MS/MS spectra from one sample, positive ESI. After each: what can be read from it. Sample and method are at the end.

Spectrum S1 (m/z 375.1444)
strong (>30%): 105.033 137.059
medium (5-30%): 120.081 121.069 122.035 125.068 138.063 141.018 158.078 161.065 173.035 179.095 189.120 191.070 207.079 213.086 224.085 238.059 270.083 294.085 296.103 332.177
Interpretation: Fragments with one fitting formula: 141.018 C6H5O4+, 120.081 C8H10N+. No confident formula. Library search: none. Retention 3.3 min.

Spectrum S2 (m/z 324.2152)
strong (>30%): 135.042 145.029 [C9H5O2+ (loss of C9H25NO2)] 163.038 [C9H7O3+ (loss of C9H23NO)]
medium (5-30%): 81.072 89.040 107.050 117.035 119.048 [C8H7O+] 136.040 159.091 164.046 183.070 200.092 [C9H14NO4+ (loss of C9H16)] 259.182
weak (<5%): 84.079 109.077 119.083 142.062 150.058 182.992 186.087 306.096
Interpretation: Best ion formula, uncertain: C18H30NO4+. (p = 0.80). Retention 3.7 min.

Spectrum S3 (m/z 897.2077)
strong (>30%): 273.074 [C15H13O5+]
medium (5-30%): 274.079 449.104
weak (<5%): 153.016 273.010 275.075 450.111
Interpretation: Likely formula C21H20O11 ([2M+H]+, ion C42H41O22+). This ion alone may not settle the call. (p = 0.75). Retention 3.9 min.

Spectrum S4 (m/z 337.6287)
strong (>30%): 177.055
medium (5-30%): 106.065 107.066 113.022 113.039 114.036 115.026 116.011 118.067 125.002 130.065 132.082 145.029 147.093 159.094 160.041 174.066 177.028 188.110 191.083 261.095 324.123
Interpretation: Fragments with one fitting formula: 130.065 C9H8N+, 113.039 C9H5+, 106.065 C7H8N+. No confident formula. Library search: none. Retention 4.1 min.

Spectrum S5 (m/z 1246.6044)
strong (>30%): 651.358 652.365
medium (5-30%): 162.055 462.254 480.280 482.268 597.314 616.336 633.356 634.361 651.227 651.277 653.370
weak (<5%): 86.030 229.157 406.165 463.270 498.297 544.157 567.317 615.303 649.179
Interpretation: Best ion formula, uncertain: C56H96NO29+. Some main peaks are unassigned, so the spectrum may be mixed. Retention 4.1 min.

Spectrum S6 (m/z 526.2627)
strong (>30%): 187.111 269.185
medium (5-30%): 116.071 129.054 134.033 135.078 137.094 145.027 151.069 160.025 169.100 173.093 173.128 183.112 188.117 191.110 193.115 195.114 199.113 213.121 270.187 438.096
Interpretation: Fragments with one fitting formula: 169.100 C13H13+, 129.054 C6H9O3+, 116.071 C5H10NO2+. No confident formula. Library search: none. Retention 4.4 min.

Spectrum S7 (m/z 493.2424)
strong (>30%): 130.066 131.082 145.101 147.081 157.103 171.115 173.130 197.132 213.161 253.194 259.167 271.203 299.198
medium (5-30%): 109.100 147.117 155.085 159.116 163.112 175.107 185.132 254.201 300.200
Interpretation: Fragments with one fitting formula: 163.112 C11H15O+, 159.116 C12H15+, 155.085 C12H11+, 147.117 C11H15+, 145.101 C11H13+, 109.100 C8H13+. No confident formula. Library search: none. Retention 4.6 min.

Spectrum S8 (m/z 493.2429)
strong (>30%): 149.096 [C10H13O+] 317.209 [C20H29O3+ (loss of C6H8O6)] 318.211
medium (5-30%): 85.029 [C4H5O2+] 133.060 147.082 150.100 151.118 159.030 163.112 [C11H15O+] 175.112 [C12H15O+] 184.072 [C9H12O4+•] 189.126 [C13H17O+] 210.142 211.149 229.156 271.205 [C19H27O+] 272.209 287.059 299.199 [C20H27O2+ (loss of C6H10O7)] 319.212 473.300
Interpretation: Best ion formula, uncertain: C26H37O9+. (p = 0.62). Retention 5.3 min.

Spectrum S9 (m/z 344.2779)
strong (>30%): 85.028 [C4H5O2+]
medium (5-30%): 91.045 110.039 119.085 [C9H11+] 129.066 135.118 144.104 145.101 [C11H13+ (loss of C8H25NO4)] 160.975 197.127 207.102 253.166 314.136
Interpretation: Best ion formula, uncertain: C19H38NO4+. Likely class: Fatty Acyls. (p = 0.71). Retention 6.4 min.

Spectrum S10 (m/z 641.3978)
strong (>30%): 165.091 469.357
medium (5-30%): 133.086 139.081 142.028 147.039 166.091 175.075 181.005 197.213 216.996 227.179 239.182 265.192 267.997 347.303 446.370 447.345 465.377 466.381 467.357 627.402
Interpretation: Fragments with one fitting formula: 133.086 C6H13O3+. No confident formula. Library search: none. Retention 7.5 min.

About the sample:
Organism or sample type: Mus musculus
Acquired on: maXis
Preparation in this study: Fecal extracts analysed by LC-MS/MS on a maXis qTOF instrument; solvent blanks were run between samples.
Sample metadata: material: feces; time: week 1; method: maXis qTOF, LC-MS/MS; treatment: antibiotics (ampicillin, vancomycin, neomycin, metronidazole) and bile acid gavage
Data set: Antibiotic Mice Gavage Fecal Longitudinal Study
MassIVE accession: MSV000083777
